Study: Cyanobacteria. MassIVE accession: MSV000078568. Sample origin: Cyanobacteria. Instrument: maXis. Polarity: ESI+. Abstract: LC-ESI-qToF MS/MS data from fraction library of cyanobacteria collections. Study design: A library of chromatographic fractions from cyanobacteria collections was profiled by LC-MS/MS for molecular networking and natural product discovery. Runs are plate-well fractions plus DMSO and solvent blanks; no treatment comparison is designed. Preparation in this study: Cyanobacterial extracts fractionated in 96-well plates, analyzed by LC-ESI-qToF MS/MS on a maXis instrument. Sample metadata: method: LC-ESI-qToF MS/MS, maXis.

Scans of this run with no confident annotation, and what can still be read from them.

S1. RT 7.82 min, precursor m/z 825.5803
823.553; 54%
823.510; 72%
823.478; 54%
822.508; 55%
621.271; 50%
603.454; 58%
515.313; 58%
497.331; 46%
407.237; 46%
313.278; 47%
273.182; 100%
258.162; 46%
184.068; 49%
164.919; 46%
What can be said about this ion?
Tentatively the lipid FA 16:1 amide of phenylalanine (C25H39NO3, [2M+Na]+). This ion alone may not settle the call.

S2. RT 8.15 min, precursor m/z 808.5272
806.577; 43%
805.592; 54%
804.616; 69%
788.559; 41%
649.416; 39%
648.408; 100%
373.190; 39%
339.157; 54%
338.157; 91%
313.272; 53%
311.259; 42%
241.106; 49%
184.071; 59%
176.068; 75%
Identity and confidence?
Best ion formula, uncertain: C48H75NO7P+. This ion alone may not settle the call.

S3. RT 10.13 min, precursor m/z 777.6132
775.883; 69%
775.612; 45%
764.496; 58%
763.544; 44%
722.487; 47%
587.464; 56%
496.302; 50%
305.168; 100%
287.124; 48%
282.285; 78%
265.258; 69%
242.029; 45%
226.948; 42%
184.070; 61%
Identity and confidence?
Tentatively the lipid PC 34:1 (C42H82NO8P, [M+NH4]+).

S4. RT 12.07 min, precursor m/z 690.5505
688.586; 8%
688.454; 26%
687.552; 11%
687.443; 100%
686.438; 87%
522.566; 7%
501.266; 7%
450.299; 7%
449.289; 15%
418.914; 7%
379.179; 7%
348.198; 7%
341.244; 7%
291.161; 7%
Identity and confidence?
Best ion formula, uncertain: C38H77NO7P+. This scan alone may not settle the call. Much of the strong signal is not assigned to this ion.
